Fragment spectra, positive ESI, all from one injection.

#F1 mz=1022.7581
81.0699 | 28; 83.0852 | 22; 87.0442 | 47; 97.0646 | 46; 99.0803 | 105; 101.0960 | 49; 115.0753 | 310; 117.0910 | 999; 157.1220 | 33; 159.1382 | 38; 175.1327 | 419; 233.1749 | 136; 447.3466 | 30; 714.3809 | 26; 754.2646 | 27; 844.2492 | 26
[M+NH4]+ of C51H104O18; best candidate, uncertain: CC(O)COC(C)COC(C)COC(C)COC(C)COC(C)COC(C)COC(C)COC(C)COC(C)COC(C)COC(C)COC(C)COC(C)COC(C)COC(C)COC(C)CO. Retention 5.5 min.
Fragment ions: 87.0442 C4H7O2+; 97.0646 C6H9O+; 99.0803 C6H11O+; 101.0960 C6H13O+; 115.0753 C6H11O2+; 117.0910 C6H13O2+; 175.1327 C9H19O3+; 233.1749 C12H25O4+
Structure candidates for C51H104O18 [M+NH4]+, most likely first: CC(O)COC(C)COC(C)COC(C)COC(C)COC(C)COC(C)COC(C)COC(C)COC(C)COC(C)COC(C)COC(C)COC(C)COC(C)COC(C)COC(C)CO 0.61; none of these 0.39

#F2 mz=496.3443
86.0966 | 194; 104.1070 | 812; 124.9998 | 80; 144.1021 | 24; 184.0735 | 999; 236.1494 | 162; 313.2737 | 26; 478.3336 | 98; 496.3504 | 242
Fragments with one fitting formula: 104.1070 C5H14NO+, 86.0966 C5H12N+. Retention 5.1 min.

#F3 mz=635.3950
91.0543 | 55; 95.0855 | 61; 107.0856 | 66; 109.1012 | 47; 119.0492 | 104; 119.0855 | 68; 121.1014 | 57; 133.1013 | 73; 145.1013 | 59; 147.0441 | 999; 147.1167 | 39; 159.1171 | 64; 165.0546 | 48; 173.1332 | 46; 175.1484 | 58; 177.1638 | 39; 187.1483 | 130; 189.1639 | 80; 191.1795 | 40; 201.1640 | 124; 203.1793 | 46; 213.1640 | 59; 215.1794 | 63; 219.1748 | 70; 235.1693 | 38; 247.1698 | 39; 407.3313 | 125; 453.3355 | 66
Tentatively 3-O-Coumaroylarjunolic acid, CC1(C)CCC2(C(=O)O)CCC3(C)C(=CCC4C5(C)CC(O)C(OC(=O)C=Cc6ccc(O)cc6)C(C)(CO)C5CCC43C)C2C1 or a related isomer (C39H54O7, [M+H]+). Retention 5.0 min.
Fragment ions: 91.0543 C7H7+; 95.0855 C7H11+; 107.0856 C8H11+; 109.1012 C8H13+; 119.0492 C8H7O+; 119.0855 C9H11+; 121.1014 C9H13+; 133.1013 C10H13+; 145.1013 C11H13+; 147.0441 C9H7O2+; 159.1171 C12H15+; 165.0546 C9H9O3+; 173.1332 C13H17+; 175.1484 C13H19+; 187.1483 C14H19+; 189.1639 C14H21+; 201.1640 C15H21+; 203.1793 C15H23+; 213.1640 C16H21+; 215.1794 C16H23+; 219.1748 C15H23O+; 407.3313 C29H43O+; 453.3355 C30H45O3+ loss of C9H10O4
Structure candidates for C39H54O7 [M+H]+, most likely first: 3-O-trans-p-coumaroyltormentic acid, CC1CCC2(C(=O)O)CCC3(C)C(=CCC4C5(C)CC(O)C(OC(=O)C=Cc6ccc(O)cc6)C(C)(C)C5CCC43C)C2C1(C)O 0.17; 3-O-Coumaroylarjunolic acid, CC1(C)CCC2(C(=O)O)CCC3(C)C(=CCC4C5(C)CC(O)C(OC(=O)C=Cc6ccc(O)cc6)C(C)(CO)C5CCC43C)C2C1 0.04; CC1(C)CCC2(C(=O)O)CCC3(C)C(=CCC4C5(C)CC(O)C(O)C(C)(COC(=O)C=Cc6ccc(O)cc6)C5CCC43C)C2C1 0.04; 3-O-Coumaroylasiatic acid, CC1CCC2(C(=O)O)CCC3(C)C(=CCC4C5(C)CC(O)C(OC(=O)C=Cc6ccc(O)cc6)C(C)(CO)C5CCC43C)C2C1C 0.03; none of these 0.72

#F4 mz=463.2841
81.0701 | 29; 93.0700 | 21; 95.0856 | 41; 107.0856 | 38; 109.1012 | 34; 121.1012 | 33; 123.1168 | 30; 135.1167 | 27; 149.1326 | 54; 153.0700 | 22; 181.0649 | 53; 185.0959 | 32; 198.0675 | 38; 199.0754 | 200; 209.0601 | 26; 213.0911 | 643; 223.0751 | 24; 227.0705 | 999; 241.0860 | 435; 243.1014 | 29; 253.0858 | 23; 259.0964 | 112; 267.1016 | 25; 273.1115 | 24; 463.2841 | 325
Ranked ion formulas (unconfirmed): C30H39O4+ 0.88. If right, neutral C30H38O4, [M+H]+. Assuming C30H39O4+: peaks explained: 259.0964 C15H15O4+, 241.0860 C15H13O3+, 227.0705 C14H11O3+, 213.0911 C14H13O2+, 199.0754 C13H11O2+, 181.0649 C13H9O+, 149.1326 C11H17+, 95.0856 C7H11+. Retention 5.4 min.

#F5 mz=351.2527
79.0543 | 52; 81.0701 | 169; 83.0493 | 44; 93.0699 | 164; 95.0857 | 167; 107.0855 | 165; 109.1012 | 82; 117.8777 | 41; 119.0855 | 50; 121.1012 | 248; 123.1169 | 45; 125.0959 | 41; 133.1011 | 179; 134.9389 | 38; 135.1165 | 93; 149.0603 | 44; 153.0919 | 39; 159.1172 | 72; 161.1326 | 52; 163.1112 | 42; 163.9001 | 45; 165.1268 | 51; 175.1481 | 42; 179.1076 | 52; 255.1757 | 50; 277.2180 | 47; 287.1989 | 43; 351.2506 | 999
C21H35O4+; most likely C21H34O4 as [M+H]+. No structure assigned. Retention 5.0 min.
Fragment ions: 79.0543 C6H7+; 81.0701 C6H9+; 83.0493 C5H7O+; 93.0699 C7H9+; 95.0857 C7H11+; 107.0855 C8H11+; 109.1012 C8H13+; 119.0855 C9H11+; 121.1012 C9H13+; 123.1169 C9H15+; 125.0959 C8H13O+; 133.1011 C10H13+; 135.1165 C10H15+; 149.0603 C9H9O2+; 153.0919 C9H13O2+ loss of C12H22O2; 159.1172 C12H15+ loss of C9H20O4; 161.1326 C12H17+ loss of C9H18O4; 163.1112 C11H15O+ loss of C10H20O3; 165.1268 C11H17O+ loss of C10H18O3; 175.1481 C13H19+ loss of C8H16O4; 179.1076 C11H15O2+ loss of C10H20O2; 255.1757 C18H23O+ loss of C3H12O3; 351.2506 C21H35O4+ precursor
Structure candidates for C21H34O4 [M+H]+, most likely first: methyl 16-methoxy-9-oxononadeca-10,12,14-trienoate, CCCC(C=CC=CC=CC(=O)CCCCCCCC(=O)OC)OC 0.06; methyl 18-methoxy-11-oxononadeca-12,14,16-trienoate, COC(=O)CCCCCCCCCC(=O)C=CC=CC=CC(C)OC 0.04; none of these 0.90

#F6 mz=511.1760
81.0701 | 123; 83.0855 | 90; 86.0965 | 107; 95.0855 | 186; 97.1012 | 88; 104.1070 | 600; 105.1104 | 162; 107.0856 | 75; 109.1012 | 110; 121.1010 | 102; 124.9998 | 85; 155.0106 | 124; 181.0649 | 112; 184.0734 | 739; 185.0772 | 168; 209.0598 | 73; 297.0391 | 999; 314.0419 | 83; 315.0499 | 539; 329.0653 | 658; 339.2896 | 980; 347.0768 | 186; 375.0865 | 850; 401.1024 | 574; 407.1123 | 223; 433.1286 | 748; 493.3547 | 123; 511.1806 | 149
Neutral losses: C6H6 to 433.1286. Fragments with one fitting formula: 121.1010 C9H13+, 109.1012 C8H13+, 107.0856 C8H11+, 104.1070 C5H14NO+, 97.1012 C7H13+, 95.0855 C7H11+, 86.0965 C5H12N+, 83.0855 C6H11+, 81.0701 C6H9+. Retention 5.2 min.

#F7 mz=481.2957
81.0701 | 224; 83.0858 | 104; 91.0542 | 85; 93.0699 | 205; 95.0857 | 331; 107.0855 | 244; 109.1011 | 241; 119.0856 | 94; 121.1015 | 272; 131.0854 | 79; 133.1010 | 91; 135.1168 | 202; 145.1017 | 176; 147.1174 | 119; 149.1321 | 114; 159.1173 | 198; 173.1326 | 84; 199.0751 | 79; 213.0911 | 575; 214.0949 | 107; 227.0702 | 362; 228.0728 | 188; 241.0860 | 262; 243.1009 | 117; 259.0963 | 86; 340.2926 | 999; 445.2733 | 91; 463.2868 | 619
The ion is C30H41O5+. This scan alone may not settle the call. Retention 5.1 min.
Fragment ions: 81.0701 C6H9+; 83.0858 C6H11+; 91.0542 C7H7+; 93.0699 C7H9+; 95.0857 C7H11+; 107.0855 C8H11+; 109.1011 C8H13+; 119.0856 C9H11+; 121.1015 C9H13+; 131.0854 C10H11+; 133.1010 C10H13+; 135.1168 C10H15+; 145.1017 C11H13+; 147.1174 C11H15+; 149.1321 C11H17+; 159.1173 C12H15+; 173.1326 C13H17+; 199.0751 C13H11O2+; 213.0911 C14H13O2+; 227.0702 C14H11O3+; 241.0860 C15H13O3+; 243.1009 C15H15O3+; 259.0963 C15H15O4+; 445.2733 C30H37O3+ loss of 2 H2O; 463.2868 C30H39O4+ loss of H2O

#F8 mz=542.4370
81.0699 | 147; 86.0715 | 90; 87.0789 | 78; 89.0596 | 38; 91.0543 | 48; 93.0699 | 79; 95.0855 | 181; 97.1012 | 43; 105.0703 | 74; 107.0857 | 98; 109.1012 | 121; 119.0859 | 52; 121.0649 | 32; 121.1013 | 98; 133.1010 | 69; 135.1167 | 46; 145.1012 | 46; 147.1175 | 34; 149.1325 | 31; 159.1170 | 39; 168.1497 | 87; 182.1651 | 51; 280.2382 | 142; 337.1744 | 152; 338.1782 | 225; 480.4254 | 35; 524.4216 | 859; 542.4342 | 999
Fragments with one fitting formula: 145.1012 C11H13+, 135.1167 C10H15+, 133.1010 C10H13+, 121.1013 C9H13+, 119.0859 C9H11+, 109.1012 C8H13+, 107.0857 C8H11+, 105.0703 C8H9+, 95.0855 C7H11+, 93.0699 C7H9+, 91.0543 C7H7+, 81.0699 C6H9+. Retention 5.2 min.

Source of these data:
Listed for the study as a whole: Pseudomonas, Bacillus, Melon
Acquired on: Q Exactive
Treatment: uninoculated control
Material: soil
Title: bacterized plants
